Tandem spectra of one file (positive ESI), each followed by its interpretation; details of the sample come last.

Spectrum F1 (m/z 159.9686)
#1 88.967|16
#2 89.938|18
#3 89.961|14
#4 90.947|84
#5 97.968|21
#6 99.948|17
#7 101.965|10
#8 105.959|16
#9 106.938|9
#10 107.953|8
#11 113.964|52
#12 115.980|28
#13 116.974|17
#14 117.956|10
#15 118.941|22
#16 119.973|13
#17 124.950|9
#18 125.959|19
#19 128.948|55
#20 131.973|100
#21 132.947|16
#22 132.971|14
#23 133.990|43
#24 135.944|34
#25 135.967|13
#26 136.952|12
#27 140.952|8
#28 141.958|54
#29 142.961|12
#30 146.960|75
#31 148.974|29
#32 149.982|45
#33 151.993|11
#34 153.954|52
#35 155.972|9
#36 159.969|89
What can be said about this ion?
Likely inorganic or metal-containing ion. RT = 10.2 min

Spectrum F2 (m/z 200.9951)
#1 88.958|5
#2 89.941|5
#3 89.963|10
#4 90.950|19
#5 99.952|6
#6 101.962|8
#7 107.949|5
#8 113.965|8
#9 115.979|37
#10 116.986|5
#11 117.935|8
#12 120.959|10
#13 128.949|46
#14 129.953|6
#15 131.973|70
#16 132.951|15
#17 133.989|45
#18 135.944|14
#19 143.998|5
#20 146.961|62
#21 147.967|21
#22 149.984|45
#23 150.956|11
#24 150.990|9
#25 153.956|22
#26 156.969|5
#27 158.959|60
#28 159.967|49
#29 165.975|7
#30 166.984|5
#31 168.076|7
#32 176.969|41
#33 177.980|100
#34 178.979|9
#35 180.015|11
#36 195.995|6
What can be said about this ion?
Likely inorganic or metal-containing ion. RT = 10.3 min

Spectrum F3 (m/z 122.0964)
#1 79.054|4
#2 90.947|10
#3 97.954|3
#4 99.949|19
#5 100.944|4
#6 103.053|3
#7 105.069|100 C8H9+
#8 106.072|7
#9 107.958|3
#10 108.958|9
#11 113.962|20
#12 115.941|2
#13 117.957|7
#14 122.096|23 C8H12N+ (precursor)
Annotation?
The ion is C8H12N+. This scan alone may not settle the call. RT = 10.3 min

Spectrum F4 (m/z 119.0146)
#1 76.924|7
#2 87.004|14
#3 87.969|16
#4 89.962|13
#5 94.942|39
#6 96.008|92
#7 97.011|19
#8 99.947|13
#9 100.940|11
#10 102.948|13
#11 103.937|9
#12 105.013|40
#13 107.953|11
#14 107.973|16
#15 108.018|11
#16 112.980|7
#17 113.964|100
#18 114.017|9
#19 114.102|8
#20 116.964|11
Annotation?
Likely inorganic or metal-containing ion. This scan alone may not settle the call. RT = 10.3 min

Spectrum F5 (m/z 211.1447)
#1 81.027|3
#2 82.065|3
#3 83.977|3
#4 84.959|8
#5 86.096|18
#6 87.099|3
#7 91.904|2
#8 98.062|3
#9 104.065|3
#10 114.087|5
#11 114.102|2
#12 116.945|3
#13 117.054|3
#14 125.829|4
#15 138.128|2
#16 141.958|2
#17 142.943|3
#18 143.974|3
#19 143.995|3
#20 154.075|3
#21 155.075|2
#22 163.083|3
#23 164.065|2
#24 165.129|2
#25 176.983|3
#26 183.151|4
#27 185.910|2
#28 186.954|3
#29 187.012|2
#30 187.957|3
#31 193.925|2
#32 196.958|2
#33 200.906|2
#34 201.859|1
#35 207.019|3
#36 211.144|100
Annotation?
Ion formula probably C11H19N2O2+. RT = 10.4 min

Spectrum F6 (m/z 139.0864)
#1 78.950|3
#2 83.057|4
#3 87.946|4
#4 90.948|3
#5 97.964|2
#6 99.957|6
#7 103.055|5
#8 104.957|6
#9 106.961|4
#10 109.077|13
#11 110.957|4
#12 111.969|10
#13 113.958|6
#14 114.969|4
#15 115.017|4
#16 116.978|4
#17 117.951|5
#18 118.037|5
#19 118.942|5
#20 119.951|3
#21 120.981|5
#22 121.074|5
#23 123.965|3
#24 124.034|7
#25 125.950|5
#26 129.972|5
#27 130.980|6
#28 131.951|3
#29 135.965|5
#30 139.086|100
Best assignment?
Ion formula probably C7H11N2O+. RT = 10.4 min

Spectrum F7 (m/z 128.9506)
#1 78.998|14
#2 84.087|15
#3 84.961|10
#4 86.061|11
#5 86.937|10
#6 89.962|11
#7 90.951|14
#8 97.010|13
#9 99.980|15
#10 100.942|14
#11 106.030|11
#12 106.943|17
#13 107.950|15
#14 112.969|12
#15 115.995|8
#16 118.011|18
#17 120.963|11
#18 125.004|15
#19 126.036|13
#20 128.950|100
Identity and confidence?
Ion formula probably C2H3Cl2O2+. This scan alone may not settle the call. Much of the strong signal is not assigned to this ion. RT = 10.4 min

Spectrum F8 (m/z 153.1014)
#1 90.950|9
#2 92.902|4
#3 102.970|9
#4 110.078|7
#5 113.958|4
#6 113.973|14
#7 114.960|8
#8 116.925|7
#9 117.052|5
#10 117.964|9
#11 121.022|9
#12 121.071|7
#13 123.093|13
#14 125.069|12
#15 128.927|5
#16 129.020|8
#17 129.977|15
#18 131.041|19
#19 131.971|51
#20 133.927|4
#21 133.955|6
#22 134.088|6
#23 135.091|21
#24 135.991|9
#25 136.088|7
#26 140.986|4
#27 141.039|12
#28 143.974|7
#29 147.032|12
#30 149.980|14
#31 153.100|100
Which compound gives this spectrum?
The ion is C8H13N2O+. This scan alone may not settle the call. RT = 10.5 min

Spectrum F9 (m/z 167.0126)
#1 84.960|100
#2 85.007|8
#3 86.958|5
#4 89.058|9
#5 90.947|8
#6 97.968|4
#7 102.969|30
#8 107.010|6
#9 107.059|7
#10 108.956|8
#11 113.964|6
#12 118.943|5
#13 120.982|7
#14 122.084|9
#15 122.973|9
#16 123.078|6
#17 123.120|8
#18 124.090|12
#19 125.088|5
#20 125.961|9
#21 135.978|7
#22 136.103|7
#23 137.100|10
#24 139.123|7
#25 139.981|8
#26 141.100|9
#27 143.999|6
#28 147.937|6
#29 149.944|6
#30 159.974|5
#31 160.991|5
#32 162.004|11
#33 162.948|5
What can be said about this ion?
Likely calcium adduct ion: CaC5H7N2O2+. This scan alone may not settle the call. RT = 10.5 min

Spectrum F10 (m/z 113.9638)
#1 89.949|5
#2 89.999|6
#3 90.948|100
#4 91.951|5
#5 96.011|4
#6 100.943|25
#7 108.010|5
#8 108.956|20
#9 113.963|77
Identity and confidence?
Likely iron adduct ion: FeC2H4NO+. RT = 10.6 min

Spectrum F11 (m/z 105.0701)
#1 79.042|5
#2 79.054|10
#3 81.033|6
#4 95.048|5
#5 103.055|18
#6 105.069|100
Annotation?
The ion is C8H9+. RT = 10.6 min

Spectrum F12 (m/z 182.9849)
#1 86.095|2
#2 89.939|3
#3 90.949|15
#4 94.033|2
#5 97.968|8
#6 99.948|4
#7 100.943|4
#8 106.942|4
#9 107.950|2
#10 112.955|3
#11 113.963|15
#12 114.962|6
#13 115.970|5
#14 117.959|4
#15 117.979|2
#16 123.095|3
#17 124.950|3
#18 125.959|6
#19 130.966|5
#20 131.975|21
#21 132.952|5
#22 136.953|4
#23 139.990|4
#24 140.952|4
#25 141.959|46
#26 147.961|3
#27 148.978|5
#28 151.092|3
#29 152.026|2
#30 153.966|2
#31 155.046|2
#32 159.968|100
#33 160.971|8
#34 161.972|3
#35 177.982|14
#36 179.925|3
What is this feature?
Likely inorganic or metal-containing ion. This scan alone may not settle the call. RT = 10.7 min

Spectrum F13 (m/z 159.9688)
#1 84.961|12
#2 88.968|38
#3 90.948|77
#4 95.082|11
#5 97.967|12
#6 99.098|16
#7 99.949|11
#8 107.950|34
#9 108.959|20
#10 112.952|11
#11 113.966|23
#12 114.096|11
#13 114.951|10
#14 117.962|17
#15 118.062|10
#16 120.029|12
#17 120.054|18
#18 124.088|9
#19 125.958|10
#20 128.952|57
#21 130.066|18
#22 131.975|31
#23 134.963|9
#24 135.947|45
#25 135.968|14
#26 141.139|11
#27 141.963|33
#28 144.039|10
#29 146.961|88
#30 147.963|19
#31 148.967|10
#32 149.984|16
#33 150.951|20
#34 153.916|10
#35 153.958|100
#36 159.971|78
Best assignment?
Likely inorganic or metal-containing ion. This scan alone may not settle the call. RT = 10.8 min

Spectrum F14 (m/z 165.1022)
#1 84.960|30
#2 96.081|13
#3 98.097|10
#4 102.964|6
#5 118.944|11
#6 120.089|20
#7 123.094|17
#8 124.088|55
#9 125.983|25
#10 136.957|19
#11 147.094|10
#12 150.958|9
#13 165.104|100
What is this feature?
Ion formula probably C9H13N2O+. This scan alone may not settle the call. RT = 10.8 min

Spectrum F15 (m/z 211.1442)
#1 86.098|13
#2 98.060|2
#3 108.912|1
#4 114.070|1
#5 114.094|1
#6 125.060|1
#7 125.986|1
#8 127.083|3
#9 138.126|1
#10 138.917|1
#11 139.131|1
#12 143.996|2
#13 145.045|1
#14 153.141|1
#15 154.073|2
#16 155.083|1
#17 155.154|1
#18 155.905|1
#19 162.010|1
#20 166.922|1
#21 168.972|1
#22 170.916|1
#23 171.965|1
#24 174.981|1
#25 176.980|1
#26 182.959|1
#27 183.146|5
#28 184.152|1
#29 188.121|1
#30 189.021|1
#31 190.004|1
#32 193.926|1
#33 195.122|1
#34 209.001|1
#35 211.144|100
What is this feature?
Ion formula probably C11H19N2O2+. RT = 10.9 min

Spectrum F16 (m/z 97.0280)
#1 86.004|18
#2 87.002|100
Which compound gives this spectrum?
Ion formula probably C5H5O2+. This scan alone may not settle the call. RT = 11.0 min

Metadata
Species named by the depositors: Escherichia coli
Acquired on: maXis 4G
Study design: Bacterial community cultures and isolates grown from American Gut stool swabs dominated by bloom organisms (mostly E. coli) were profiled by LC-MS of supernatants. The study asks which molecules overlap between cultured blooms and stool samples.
Extract: solid-phase extraction, methanol eluate
Material: culture supernatant
Medium: tryptic soy broth
Data set: AMG Bloom Attack
MassIVE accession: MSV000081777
